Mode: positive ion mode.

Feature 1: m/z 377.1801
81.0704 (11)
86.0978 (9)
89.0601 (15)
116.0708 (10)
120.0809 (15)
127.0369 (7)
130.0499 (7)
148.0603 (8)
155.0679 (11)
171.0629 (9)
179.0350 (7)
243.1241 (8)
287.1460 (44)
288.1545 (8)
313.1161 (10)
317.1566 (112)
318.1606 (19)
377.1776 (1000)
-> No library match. No formula scored well. By mass alone: 130.0499 C5H8NO3+, 120.0809 C8H10N+, 116.0708 C5H10NO2+, 89.0601 C4H9O2+, 81.0704 C6H9+. RT = 137 s

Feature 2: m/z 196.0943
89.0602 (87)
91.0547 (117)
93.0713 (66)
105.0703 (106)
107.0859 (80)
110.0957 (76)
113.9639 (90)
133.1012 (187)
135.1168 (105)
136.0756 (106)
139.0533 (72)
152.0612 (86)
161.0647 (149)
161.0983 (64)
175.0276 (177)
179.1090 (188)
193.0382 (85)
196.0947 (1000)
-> Composition C8H15NNaO3+; not identified further. This ion alone may not settle the call. RT = 139 s

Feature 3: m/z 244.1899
81.0704 (55) <C6H9+>
84.0813 (51) <C5H10N+>
86.0969 (125) <C5H12N+>
93.0703 (39) <C7H9+>
95.0860 (173) <C7H11+>
107.0859 (43) <C8H11+>
109.1014 (108) <C8H13+>
115.0868 (38)
121.1012 (37) <C9H13+>
138.0916 (34)
152.1069 (39)
170.1174 (114) <C9H16NO2+ (loss of C4H10O)>
177.0222 (286)
195.0327 (184)
223.0274 (86)
226.1800 (166) <C13H24NO2+ (loss of H2O)>
241.0380 (62)
244.1904 (1000) <precursor>
-> Tentative composition C13H26NO3+. RT = 130 s

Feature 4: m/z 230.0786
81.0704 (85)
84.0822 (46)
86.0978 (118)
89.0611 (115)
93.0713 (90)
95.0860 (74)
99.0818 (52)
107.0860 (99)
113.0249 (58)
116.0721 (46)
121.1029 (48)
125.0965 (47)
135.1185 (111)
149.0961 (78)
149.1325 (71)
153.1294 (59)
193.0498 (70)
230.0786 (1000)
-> Tentative composition C11H13NNaO3+. This ion alone may not settle the call. RT = 147 s

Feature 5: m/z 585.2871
79.0556 (7)
81.0341 (8) <C5H5O+>
83.0497 (7) <C5H7O+>
585.2879 (1000) <precursor>
-> [M+K]+ of C24H50O13, probably dodecaethylene glycol, OCCOCCOCCOCCOCCOCCOCCOCCOCCOCCOCCOCCO. This ion alone may not settle the call. RT = 143 s

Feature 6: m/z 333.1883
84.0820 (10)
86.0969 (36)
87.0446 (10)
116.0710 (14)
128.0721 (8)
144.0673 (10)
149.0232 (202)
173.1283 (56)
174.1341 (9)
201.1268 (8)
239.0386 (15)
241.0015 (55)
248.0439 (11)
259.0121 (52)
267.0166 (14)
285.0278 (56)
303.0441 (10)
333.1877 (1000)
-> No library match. No formula scored well. By mass alone: 116.0710 C5H10NO2+, 86.0969 C5H12N+. Often a marker: 86.0969 (leucine or isoleucine immonium); isomers are possible. RT = 133 s

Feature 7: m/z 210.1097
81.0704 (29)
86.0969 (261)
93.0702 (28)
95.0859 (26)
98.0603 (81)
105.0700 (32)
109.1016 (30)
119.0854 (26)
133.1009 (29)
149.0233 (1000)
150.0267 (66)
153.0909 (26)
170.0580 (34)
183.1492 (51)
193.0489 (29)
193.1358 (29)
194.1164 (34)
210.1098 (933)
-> Tentative composition C9H17NNaO3+. This ion alone may not settle the call. RT = 130 s

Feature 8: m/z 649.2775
79.0549 (47) <C6H7+>
81.0341 (84) <C5H5O+>
81.0704 (32)
83.0497 (60) <C5H7O+>
93.0705 (31)
95.0494 (36) <C6H7O+>
105.0701 (44) <C8H9+>
119.0853 (31)
131.0854 (32)
507.2760 (49) <C22H44NaO11+>
551.3021 (101) <C24H48NaO12+ (loss of H3PO4)>
552.3085 (36)
569.3138 (844) <C24H50NaO13+ (loss of HPO3)>
570.3172 (265)
571.3214 (37)
631.2698 (225) <C24H49NaO15P+ (loss of H2O)>
632.2736 (74)
649.2801 (1000) <precursor>
-> Tentative composition C24H51NaO16P+. RT = 130 s.
Structure candidates for C24H51O16P [M+Na]+, most likely first: O=P(O)(O)OCCOCCOCCOCCOCCOCCOCCOCCOCCOCCOCCOCCO (in silico): 21%; something else: 79%

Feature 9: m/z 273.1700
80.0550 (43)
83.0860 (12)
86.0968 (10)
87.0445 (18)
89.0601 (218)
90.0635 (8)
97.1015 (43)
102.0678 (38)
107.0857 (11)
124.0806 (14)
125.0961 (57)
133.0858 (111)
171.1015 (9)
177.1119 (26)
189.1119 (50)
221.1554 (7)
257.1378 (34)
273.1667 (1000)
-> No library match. Tentative formulas, best first: C14H25O5+ (score 0.64, explains 82%). If right, neutral C14H24O5, [M+H]+. Assuming C14H25O5+: fragments: 257.1378 C13H21O5+, 189.1119 C9H17O4+, 177.1119 C8H17O4+, 171.1015 C9H15O3+, 125.0961 C8H13O+, 107.0857 C8H11+, 97.1015 C7H13+, 89.0601 C4H9O2+, 87.0445 C4H7O2+, 83.0860 C6H11+. RT = 145 s

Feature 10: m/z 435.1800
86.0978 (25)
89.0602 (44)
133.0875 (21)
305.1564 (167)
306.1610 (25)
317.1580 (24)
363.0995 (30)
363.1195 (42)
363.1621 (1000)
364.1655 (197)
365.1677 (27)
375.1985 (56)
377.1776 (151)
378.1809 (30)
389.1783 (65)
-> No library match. No formula scored well. RT = 140 s

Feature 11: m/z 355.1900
84.0813 (49)
86.0978 (65)
87.0446 (1000) <C4H7O2+>
89.0602 (837)
103.0393 (146) <C4H7O3+>
114.0664 (68)
117.0548 (66) <C5H9O3+>
133.0859 (479)
134.0893 (48)
149.0235 (73) <C8H5O3+>
166.0532 (62)
177.1120 (96)
179.0371 (49)
192.0427 (43)
196.0854 (41)
236.0692 (53)
262.1252 (47)
327.2010 (43)
-> Tentative composition C22H27O4+. RT = 132 s

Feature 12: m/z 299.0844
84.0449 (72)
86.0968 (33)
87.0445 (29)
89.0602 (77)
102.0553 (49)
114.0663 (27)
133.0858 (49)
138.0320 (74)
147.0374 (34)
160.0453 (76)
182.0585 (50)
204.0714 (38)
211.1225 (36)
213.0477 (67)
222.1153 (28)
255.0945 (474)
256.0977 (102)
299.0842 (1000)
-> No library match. Tentative formulas, best first: C10H16N2NaO7+ (score 0.16, explains 79%). Losses from the precursor: CO2 to 255.0945. By mass alone: 102.0553 C4H8NO2+, 89.0602 C4H9O2+, 87.0445 C4H7O2+, 86.0968 C5H12N+, 84.0449 C4H6NO+. Often a marker: 89.0602 (polyethylene glycol unit), 84.0449 (glutamate or glutamine fragment); isomers are possible. RT = 141 s

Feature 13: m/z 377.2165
81.0704 (10) <C6H9+>
86.0969 (10) <C5H12N+>
87.0447 (7) <C4H7O2+>
89.0602 (10)
116.0709 (8) <C5H10NO2+>
120.0822 (10)
133.0864 (6)
137.0475 (7) <C7H7NO2+•>
272.1867 (6) <C14H26NO4+>
287.1463 (10)
317.1559 (22)
377.2155 (1000) <precursor>
-> Tentative composition C17H30N4NaO4+. This ion alone may not settle the call. RT = 140 s

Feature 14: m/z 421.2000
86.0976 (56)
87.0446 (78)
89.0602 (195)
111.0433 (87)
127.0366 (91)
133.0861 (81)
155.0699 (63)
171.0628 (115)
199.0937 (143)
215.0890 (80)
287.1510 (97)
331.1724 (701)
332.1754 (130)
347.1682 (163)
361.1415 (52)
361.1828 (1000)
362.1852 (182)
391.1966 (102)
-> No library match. No formula scored well. By mass alone: 89.0602 C4H9O2+, 87.0446 C4H7O2+. Often a marker: 89.0602 (polyethylene glycol unit); isomers are possible. RT = 145 s

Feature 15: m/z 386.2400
79.0548 (79) <C6H7+>
86.0969 (99)
87.0446 (1000) <C4H7O2+>
88.0479 (52)
89.0602 (895) <C4H9O2+>
103.0393 (121) <C4H7O3+>
103.0757 (130) <C5H11O2+>
107.0858 (166) <C8H11+>
115.0757 (89) <C6H11O2+>
131.0704 (91) <C6H11O3+>
133.0859 (777)
134.0892 (57)
177.1122 (117) <C8H17O4+>
249.0799 (110)
281.1591 (103) <C12H25O7+>
309.1898 (56) <C14H29O7+ (loss of C2H7NO2)>
354.2018 (59)
371.2274 (65)
-> Likely formula C16H32O9 ([M+NH4]+, ion C16H36NO9+). A better scan would help confirm this. RT = 135 s

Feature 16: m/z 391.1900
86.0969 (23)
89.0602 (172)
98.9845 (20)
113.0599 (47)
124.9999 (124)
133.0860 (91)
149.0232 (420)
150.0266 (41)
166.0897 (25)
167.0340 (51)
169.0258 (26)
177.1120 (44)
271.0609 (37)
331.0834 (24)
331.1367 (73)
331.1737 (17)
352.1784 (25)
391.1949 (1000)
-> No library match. No formula scored well. By mass alone: 89.0602 C4H9O2+, 86.0969 C5H12N+. Often a marker: 89.0602 (polyethylene glycol unit); isomers are possible. RT = 140 s

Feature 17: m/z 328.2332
84.0813 (63)
86.0969 (110)
87.0447 (49) <C4H7O2+>
89.0602 (1000) <C4H9O2+>
90.0635 (66)
107.0856 (32)
112.1124 (45)
117.0912 (781) <C6H13O2+ from *CCOCCOCC>
118.0944 (65)
133.0860 (636)
134.0893 (67)
161.1171 (167) <C8H17O3+ from *CCOCCOCCOCC>
177.1122 (151) <C8H17O4+>
270.2060 (65)
285.2177 (41)
293.1426 (61)
311.2057 (448) <C14H31O7+ (loss of NH3)>
312.2127 (85)
-> [M+NH4]+ of C14H30O7, probably CCOCCOCCOCCOCCOCCOCCO. RT = 135 s.
Structure candidates for C14H30O7 [M+NH4]+, most likely first: CCOCCOCCOCCOCCOCCOCCO: 71%; something else: 29%

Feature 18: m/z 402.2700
84.0812 (38)
86.0969 (105)
87.0445 (122) <C4H7O2+>
89.0602 (875) <C4H9O2+>
90.0634 (56)
103.0757 (1000) <C5H11O2+ from *CCOCCOC>
104.0790 (67)
131.0703 (45) <C6H11O3+>
133.0859 (615)
134.0892 (66)
147.1015 (368) <C7H15O3+ from *CCOCCOCCOC>
148.1052 (35)
177.1119 (177) <C8H17O4+>
215.0810 (50)
221.1374 (34)
247.0258 (172)
385.2419 (280) <C17H37O9+ (loss of NH3)>
386.2477 (75)
-> [M+NH4]+ of C17H36O9, probably COCCOCCOCCOCCOCCOCCOCCOCCO. RT = 138 s.
Structure candidates for C17H36O9 [M+NH4]+, most likely first: COCCOCCOCCOCCOCCOCCOCCOCCO: 76%; something else: 24%

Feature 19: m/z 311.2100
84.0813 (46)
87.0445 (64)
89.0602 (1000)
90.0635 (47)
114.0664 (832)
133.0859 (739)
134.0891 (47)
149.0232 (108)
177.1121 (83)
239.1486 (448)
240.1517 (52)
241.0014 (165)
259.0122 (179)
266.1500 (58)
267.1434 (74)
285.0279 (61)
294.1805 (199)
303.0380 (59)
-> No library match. No formula scored well. By mass alone: 89.0602 C4H9O2+, 87.0445 C4H7O2+. Often a marker: 89.0602 (polyethylene glycol unit); isomers are possible. RT = 133 s

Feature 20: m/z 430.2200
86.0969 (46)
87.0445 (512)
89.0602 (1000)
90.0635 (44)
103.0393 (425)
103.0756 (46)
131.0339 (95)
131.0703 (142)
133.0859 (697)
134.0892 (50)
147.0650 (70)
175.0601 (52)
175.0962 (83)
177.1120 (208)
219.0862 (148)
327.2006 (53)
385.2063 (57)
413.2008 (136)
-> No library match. Tentative formulas, best first: C24H32NO6+ (score 0.10, explains 83%). By mass alone: 103.0393 C4H7O3+, 89.0602 C4H9O2+, 87.0445 C4H7O2+. Often a marker: 89.0602 (polyethylene glycol unit); isomers are possible. RT = 140 s

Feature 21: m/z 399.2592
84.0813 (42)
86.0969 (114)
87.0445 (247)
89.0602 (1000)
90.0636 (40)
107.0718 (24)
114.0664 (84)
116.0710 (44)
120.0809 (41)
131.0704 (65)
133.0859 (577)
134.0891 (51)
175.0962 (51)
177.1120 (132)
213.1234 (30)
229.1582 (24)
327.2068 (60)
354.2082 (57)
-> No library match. Tentative formulas, best first: C19H35N4O5+ (score 0.11, explains 80%). By mass alone: 89.0602 C4H9O2+, 87.0445 C4H7O2+, 86.0969 C5H12N+. Often a marker: 89.0602 (polyethylene glycol unit); isomers are possible. RT = 147 s

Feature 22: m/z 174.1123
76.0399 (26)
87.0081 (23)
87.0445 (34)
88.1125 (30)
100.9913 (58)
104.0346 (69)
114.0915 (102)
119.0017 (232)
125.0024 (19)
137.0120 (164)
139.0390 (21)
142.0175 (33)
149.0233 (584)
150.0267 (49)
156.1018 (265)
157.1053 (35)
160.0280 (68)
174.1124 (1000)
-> Likely formula C8H15NO3 ([M+H]+, ion C8H16NO3+). RT = 134 s

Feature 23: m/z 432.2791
86.0969 (39)
87.0446 (124) <C4H7O2+>
89.0602 (1000) <C4H9O2+ from *CCOCCO>
90.0634 (45)
107.0706 (27)
131.0704 (38)
133.0859 (738)
134.0892 (68)
177.1120 (224) <C8H17O4+ from *CCOCCOCCOCCO>
178.1152 (21)
221.1378 (42) <C10H21O5+ from *CCOCCOCCOCCOCCO>
239.1487 (21)
259.0509 (66)
283.1751 (23)
327.2000 (34)
371.2263 (24)
415.2529 (208) <C18H39O10+ (loss of NH3)>
416.2570 (55)
-> [M+NH4]+ of C18H38O10, probably Nonaethylene glycol, OCCOCCOCCOCCOCCOCCOCCOCCOCCO. Class: Organooxygen compounds. RT = 135 s.
Structure candidates for C18H38O10 [M+NH4]+, most likely first: Nonaethylene glycol, OCCOCCOCCOCCOCCOCCOCCOCCOCCO: 87%; something else: 13%

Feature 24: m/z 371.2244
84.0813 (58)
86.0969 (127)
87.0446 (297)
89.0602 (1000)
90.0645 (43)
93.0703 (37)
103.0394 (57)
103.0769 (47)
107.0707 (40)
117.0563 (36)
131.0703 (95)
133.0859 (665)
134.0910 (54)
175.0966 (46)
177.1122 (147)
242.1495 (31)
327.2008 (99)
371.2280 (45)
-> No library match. No formula scored well. By mass alone: 103.0394 C4H7O3+, 89.0602 C4H9O2+, 87.0446 C4H7O2+, 86.0969 C5H12N+, 84.0813 C5H10N+. Often a marker: 89.0602 (polyethylene glycol unit); isomers are possible. RT = 134 s

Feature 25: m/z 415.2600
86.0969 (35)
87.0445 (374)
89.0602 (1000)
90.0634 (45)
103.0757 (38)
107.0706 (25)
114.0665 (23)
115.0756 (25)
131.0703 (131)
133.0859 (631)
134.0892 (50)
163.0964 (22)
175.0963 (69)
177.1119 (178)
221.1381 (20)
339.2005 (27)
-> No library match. Tentative formulas, best first: C22H40O5P+ (score 0.64, explains 77%). If right, neutral C22H39O5P, [M+H]+. By mass alone: 89.0602 C4H9O2+, 87.0445 C4H7O2+. Often a marker: 89.0602 (polyethylene glycol unit); isomers are possible. RT = 143 s

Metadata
Organism or sample type: Homo sapiens
Mass spectrometer: Q Exactive
Preparation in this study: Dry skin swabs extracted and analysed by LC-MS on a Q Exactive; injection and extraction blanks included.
Clinical group: post rupture
Time: 14 days since placement
Material: skin swab, left hip (dry swab)
Project: Swabs from Forensics Body Decomposition Project
Tags: Corpse, Swab, Decomposition
MassIVE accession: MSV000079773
